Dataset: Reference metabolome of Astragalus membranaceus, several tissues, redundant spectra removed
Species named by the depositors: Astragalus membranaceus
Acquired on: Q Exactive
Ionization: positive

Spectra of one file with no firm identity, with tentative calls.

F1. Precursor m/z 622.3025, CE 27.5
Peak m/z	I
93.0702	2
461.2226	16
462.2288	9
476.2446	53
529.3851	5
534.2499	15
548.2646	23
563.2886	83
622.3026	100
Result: Mass differences fit C6H10O4 to 476.2446. Formula: undetermined. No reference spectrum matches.

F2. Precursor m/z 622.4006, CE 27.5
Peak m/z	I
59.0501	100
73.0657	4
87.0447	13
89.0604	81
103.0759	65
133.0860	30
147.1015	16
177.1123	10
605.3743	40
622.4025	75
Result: Tentatively COCCOCCOCCOCCOCCOCCOCCOCCOCCOCCOCCOCCOCCO (C27H56O14, [M+NH4]+).
Assigned peaks: 622.4025: C27H60NO14+ (precursor) | 605.3743: C27H57O14+ (NH3 lost) | 177.1123: C8H17O4+ | 147.1015: C7H15O3+ | 133.0860: C6H13O3+ | 103.0759: C5H11O2+ | 89.0604: C4H9O2+ | 87.0447: C4H7O2+ | 59.0501: C3H7O+
Possible structures for C27H56O14 [M+NH4]+ (probability): COCCOCCOCCOCCOCCOCCOCCOCCOCCOCCOCCOCCOCCO, p=0.64 | something else, p=0.36

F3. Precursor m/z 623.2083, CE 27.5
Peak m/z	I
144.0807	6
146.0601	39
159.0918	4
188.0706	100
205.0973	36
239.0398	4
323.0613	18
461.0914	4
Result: Fragments with one fitting formula: 144.0807 C10H10N+. Tentative formulas, best first: C28H35N2O14+, score 0.35. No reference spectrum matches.

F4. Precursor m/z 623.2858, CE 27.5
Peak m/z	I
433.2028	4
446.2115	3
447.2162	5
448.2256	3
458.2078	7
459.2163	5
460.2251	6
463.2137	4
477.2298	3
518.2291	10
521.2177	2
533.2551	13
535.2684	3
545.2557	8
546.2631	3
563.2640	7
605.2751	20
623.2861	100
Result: Ion C36H39N4O6+, likely [M+H]+ of C36H38N4O6; structure open.
Assigned peaks: 623.2861: C36H39N4O6+ (precursor) | 605.2751: C36H37N4O5+ (H2O lost) | 545.2557: C34H33N4O3+ (C2H6O3 lost) | 533.2551: C33H33N4O3+ (C3H6O3 lost) | 521.2177: C31H29N4O4+ (C5H10O2 lost) | 518.2291: C29H32N3O6+ (C7H7N lost) | 477.2298: C30H29N4O2+ (C6H10O4 lost) | 458.2078: C27H28N3O4+ (C9H11NO2 lost) | 446.2115: C31H28NO2+ (C5H11N3O4 lost)

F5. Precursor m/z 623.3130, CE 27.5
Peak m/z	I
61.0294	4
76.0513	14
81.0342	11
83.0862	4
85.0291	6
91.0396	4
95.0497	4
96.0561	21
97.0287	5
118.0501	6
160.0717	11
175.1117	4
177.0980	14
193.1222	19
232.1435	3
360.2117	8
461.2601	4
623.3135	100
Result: Mass differences fit C6H10O5 to 461.2601. Fragments with one fitting formula: 118.0501 C4H8NO3+, 97.0287 C5H5O2+, 96.0561 C4H6N3+, 95.0497 C6H7O+, 91.0396 C3H7O3+, 85.0291 C4H5O2+, 83.0862 C6H11+, 81.0342 C5H5O+. Formula: undetermined. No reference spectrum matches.

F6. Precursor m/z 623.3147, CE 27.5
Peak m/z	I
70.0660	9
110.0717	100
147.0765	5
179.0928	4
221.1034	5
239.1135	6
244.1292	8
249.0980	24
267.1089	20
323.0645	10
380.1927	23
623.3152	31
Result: Best ion formula, uncertain: C27H43N8O9+.
Assigned peaks: 623.3152: C27H43N8O9+ (precursor) | 323.0645: C13H7N8O3+ | 267.1089: C11H15N4O4+ | 244.1292: C10H18N3O4+ | 221.1034: C10H13N4O2+ | 179.0928: C8H11N4O+ | 147.0765: C5H11N2O3+ | 110.0717: C5H8N3+ | 70.0660: C4H8N+

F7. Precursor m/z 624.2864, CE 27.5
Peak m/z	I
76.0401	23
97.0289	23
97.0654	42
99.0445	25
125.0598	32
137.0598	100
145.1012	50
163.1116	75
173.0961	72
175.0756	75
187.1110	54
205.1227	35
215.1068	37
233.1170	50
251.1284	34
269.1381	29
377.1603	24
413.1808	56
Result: Best ion formula, uncertain: C27H46NO15+.
Assigned peaks: 413.1808: C20H29O9+ | 269.1381: C14H21O5+ | 251.1284: C14H19O4+ | 233.1170: C14H17O3+ | 215.1068: C14H15O2+ | 205.1227: C13H17O2+ | 175.0756: C11H11O2+ | 173.0961: C12H13O+ | 163.1116: C11H15O+ | 145.1012: C11H13+ | 137.0598: C8H9O2+ | 125.0598: C7H9O2+ | 99.0445: C5H7O2+ | 97.0654: C6H9O+ | 97.0289: C5H5O2+

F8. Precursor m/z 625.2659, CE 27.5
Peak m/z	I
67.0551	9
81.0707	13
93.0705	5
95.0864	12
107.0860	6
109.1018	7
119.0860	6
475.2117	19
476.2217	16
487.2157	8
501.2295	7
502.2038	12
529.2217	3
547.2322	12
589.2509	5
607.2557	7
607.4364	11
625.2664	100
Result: Best ion formula, uncertain: C35H37N4O7+.
Assigned peaks: 625.2664: C35H37N4O7+ (precursor) | 607.2557: C35H35N4O6+ (H2O lost) | 547.2322: C30H33N3O7+• | 502.2038: C33H28NO4+ (C2H9N3O3 lost) | 487.2157: C33H29NO3+• | 476.2217: C32H30NO3+ (C3H7N3O4 lost) | 475.2117: C29H31O6+ (C6H6N4O lost) | 119.0860: C9H11+ | 109.1018: C8H13+ | 107.0860: C8H11+ | 95.0864: C7H11+ | 93.0705: C7H9+ | 81.0707: C6H9+ | 67.0551: C5H7+

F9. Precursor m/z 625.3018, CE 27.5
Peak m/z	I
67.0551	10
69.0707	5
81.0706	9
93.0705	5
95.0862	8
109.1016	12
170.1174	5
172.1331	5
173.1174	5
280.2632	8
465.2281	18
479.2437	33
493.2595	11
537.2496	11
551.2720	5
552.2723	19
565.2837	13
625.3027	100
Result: Mass differences fit C5H8O4 to 493.2595, C6H10O4 to 479.2437. Fragments with one fitting formula: 173.1174 C9H17O3+, 109.1016 C8H13+, 95.0862 C7H11+, 93.0705 C7H9+. Formula: undetermined. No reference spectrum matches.

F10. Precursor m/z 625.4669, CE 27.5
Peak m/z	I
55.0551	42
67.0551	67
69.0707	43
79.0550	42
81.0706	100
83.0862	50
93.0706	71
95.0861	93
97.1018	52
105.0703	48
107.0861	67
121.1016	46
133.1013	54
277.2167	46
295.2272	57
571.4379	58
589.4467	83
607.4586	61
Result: Mass differences fit H2O to 607.4586, 2 H2O to 589.4467, 3 H2O to 571.4379. Fragments with one fitting formula: 133.1013 C10H13+, 121.1016 C9H13+, 107.0861 C8H11+, 105.0703 C8H9+, 97.1018 C7H13+, 95.0861 C7H11+, 93.0706 C7H9+, 83.0862 C6H11+. Formula: undetermined. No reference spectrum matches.

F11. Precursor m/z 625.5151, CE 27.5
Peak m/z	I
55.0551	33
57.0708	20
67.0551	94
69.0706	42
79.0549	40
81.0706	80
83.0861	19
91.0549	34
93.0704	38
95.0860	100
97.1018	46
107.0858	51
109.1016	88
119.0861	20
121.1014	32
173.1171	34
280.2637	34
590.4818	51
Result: Fragments with one fitting formula: 121.1014 C9H13+, 119.0861 C9H11+, 109.1016 C8H13+, 107.0858 C8H11+, 97.1018 C7H13+, 95.0860 C7H11+, 93.0704 C7H9+, 91.0549 C7H7+, 83.0861 C6H11+, 79.0549 C6H7+, 69.0706 C5H9+. Often a marker: 91.0549 (benzyl or tropylium); isomers are possible. Formula: undetermined. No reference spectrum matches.

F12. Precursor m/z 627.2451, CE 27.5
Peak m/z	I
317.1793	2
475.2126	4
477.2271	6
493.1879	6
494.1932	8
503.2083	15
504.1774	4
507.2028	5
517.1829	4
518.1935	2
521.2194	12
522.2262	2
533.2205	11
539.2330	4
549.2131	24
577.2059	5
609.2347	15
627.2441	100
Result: Ion C34H35N4O8+, likely [M+H]+ of C34H34N4O8; structure open. Likely class: Tetrapyrroles and derivatives.
Assigned peaks: 627.2441: C34H35N4O8+ (precursor) | 609.2347: C34H33N4O7+ (H2O lost) | 549.2131: C32H29N4O5+ (C2H6O3 lost) | 539.2330: C33H33NO6+• | 533.2205: C32H29N4O4+ (C2H6O4 lost) | 518.1935: C28H28N3O7+ (C6H7NO lost) | 504.1774: C27H26N3O7+ (C7H9NO lost) | 494.1932: C26H28N3O7+ (C8H7NO lost)

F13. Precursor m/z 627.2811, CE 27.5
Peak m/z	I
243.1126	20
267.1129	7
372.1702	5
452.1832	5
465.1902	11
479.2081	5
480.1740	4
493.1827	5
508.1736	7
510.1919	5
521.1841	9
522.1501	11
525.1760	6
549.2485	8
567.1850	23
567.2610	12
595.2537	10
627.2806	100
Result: Best ion formula, uncertain: C35H39N4O7+. The call may need more than this one scan.
Assigned peaks: 627.2806: C35H39N4O7+ (precursor) | 567.2610: C33H35N4O5+ (C2H4O2 lost) | 549.2485: C30H35N3O7+• | 525.1760: C29H25N4O6+ (C6H14O lost) | 521.1841: C32H27NO6+• | 510.1919: C31H28NO6+ (C4H11N3O lost) | 508.1736: C29H24N4O5+• | 452.1832: C24H26N3O6+ (C11H13NO lost) | 372.1702: C23H22N3O2+ | 267.1129: C16H15N2O2+ | 243.1126: C14H15N2O2+

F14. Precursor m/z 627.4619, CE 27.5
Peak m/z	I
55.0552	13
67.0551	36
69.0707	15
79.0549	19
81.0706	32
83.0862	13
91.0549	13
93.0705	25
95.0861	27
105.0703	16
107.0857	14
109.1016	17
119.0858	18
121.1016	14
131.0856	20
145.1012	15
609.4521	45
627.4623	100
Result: Best ion formula, uncertain: C39H63O6+.
Assigned peaks: 627.4623: C39H63O6+ (precursor) | 609.4521: C39H61O5+ (H2O lost) | 145.1012: C11H13+ | 131.0856: C10H11+ | 121.1016: C9H13+ | 119.0858: C9H11+ | 109.1016: C8H13+ | 107.0857: C8H11+ | 105.0703: C8H9+ | 95.0861: C7H11+ | 93.0705: C7H9+ | 91.0549: C7H7+ | 83.0862: C6H11+ | 81.0706: C6H9+ | 79.0549: C6H7+ | 69.0707: C5H9+ | 67.0551: C5H7+ | 55.0552: C4H7+

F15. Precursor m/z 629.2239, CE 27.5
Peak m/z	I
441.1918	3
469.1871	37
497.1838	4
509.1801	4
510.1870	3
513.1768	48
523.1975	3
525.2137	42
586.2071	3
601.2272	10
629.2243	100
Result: Tentative formulas, best first: C33H33N4O9+, score 0.08. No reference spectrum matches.

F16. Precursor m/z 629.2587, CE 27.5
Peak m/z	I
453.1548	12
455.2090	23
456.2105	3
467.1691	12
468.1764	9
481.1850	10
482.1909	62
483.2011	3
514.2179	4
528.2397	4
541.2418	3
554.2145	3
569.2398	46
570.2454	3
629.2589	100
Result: Best ion formula, uncertain: C34H37N4O8+.
Assigned peaks: 629.2589: C34H37N4O8+ (precursor) | 569.2398: C32H33N4O6+ (C2H4O2 lost) | 528.2397: C32H34NO6+ (C2H3N3O2 lost) | 514.2179: C26H32N3O8+ (C8H5N lost) | 483.2011: C27H31O8+ (C7H6N4 lost) | 468.1764: C24H26N3O7+ (C10H11NO lost) | 467.1691: C24H25N3O7+• | 455.2090: C27H27N4O3+ (C7H10O5 lost) | 453.1548: C25H25O8+ (C9H12N4 lost)

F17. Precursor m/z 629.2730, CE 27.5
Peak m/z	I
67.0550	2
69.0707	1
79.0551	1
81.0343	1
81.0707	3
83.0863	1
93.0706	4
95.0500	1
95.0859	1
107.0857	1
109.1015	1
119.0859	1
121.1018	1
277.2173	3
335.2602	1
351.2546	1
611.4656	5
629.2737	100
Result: Fragments with one fitting formula: 121.1018 C9H13+, 119.0859 C9H11+, 109.1015 C8H13+, 107.0857 C8H11+, 95.0859 C7H11+, 93.0706 C7H9+. Formula: undetermined. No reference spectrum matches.

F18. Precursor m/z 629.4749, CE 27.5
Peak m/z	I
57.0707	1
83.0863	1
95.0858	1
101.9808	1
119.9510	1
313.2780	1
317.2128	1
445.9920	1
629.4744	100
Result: Best ion formula, uncertain: C37H66NaO6+.
Assigned peaks: 629.4744: C37H66NaO6+ (precursor) | 317.2128: C20H29O3+ | 95.0858: C7H11+ | 83.0863: C6H11+ | 57.0707: C4H9+

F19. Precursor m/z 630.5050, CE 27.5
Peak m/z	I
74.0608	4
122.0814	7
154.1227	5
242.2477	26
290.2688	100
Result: Fragments with one fitting formula: 154.1227 C9H16NO+, 122.0814 C4H12NO3+. Tentative formulas, best first: C34H68N3O7+, score 0.16. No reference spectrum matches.

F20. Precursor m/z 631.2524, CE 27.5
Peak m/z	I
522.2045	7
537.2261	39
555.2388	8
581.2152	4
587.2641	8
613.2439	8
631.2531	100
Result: Mass differences fit H2O to 613.2439, CO2 to 587.2641. Tentative formulas, best first: C35H36N4NaO6+, score 0.21; C28H43N2O12S+, score 0.18. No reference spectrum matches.

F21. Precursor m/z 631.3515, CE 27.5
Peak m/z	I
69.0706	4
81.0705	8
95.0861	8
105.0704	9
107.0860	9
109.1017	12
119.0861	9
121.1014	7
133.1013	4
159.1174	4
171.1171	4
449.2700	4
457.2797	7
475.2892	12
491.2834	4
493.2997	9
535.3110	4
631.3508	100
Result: Fragments with one fitting formula: 171.1171 C13H15+, 159.1174 C12H15+, 133.1013 C10H13+, 121.1014 C9H13+, 119.0861 C9H11+, 109.1017 C8H13+, 107.0860 C8H11+, 105.0704 C8H9+, 95.0861 C7H11+, 81.0705 C6H9+. Tentative formulas, best first: C32H55O10S+, score 0.11. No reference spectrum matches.

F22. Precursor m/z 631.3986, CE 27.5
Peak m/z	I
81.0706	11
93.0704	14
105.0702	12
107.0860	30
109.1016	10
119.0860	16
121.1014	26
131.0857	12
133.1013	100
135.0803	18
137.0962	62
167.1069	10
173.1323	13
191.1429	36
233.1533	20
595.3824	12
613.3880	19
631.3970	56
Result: Best ion formula, uncertain: C40H55O6+.
Assigned peaks: 631.3970: C40H55O6+ (precursor) | 613.3880: C40H53O5+ (H2O lost) | 233.1533: C15H21O2+ | 191.1429: C13H19O+ | 173.1323: C13H17+ | 167.1069: C10H15O2+ | 137.0962: C9H13O+ | 135.0803: C9H11O+ | 133.1013: C10H13+ | 131.0857: C10H11+ | 121.1014: C9H13+ | 119.0860: C9H11+ | 109.1016: C8H13+ | 107.0860: C8H11+ | 105.0702: C8H9+ | 93.0704: C7H9+ | 81.0706: C6H9+

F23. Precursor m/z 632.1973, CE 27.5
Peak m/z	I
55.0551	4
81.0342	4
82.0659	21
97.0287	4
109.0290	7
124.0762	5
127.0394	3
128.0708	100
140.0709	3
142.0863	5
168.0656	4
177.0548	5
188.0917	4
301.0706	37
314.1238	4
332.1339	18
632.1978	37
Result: Tentative formulas, best first: C30H34NO14+, score 0.76. If C30H34NO14+: fragment formulas: 332.1339 C14H22NO8+, 314.1238 C14H20NO7+, 301.0706 C16H13O6+, 177.0548 C10H9O3+, 168.0656 C8H10NO3+, 109.0290 C6H5O2+. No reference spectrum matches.

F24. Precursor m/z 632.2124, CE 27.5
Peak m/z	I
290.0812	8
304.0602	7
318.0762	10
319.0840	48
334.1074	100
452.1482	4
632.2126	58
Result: Tentative formulas, best first: C34H34NO11+, score 0.60. If C34H34NO11+: assigned ions: 334.1074 C20H16NO4+, 318.0762 C19H12NO4+, 304.0602 C18H10NO4+, 290.0812 C18H12NO3+. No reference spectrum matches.

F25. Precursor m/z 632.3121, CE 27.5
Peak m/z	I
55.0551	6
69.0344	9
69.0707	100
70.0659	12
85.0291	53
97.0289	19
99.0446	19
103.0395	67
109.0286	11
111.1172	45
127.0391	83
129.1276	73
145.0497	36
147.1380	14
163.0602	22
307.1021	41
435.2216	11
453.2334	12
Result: Ion C26H50NO16+, likely [M+NH4]+ of C26H46O16; structure open.
Assigned peaks: 453.2334: C20H37O11+ (C6H13NO5 lost) | 435.2216: C20H35O10+ (C6H15NO6 lost) | 307.1021: C12H19O9+ | 163.0602: C6H11O5+ | 147.1380: C8H19O2+ | 145.0497: C6H9O4+ | 129.1276: C8H17O+ | 127.0391: C6H7O3+ | 111.1172: C8H15+ | 109.0286: C6H5O2+ | 103.0395: C4H7O3+ | 99.0446: C5H7O2+ | 97.0289: C5H5O2+ | 85.0291: C4H5O2+ | 69.0707: C5H9+ | 69.0344: C4H5O+ | 55.0551: C4H7+
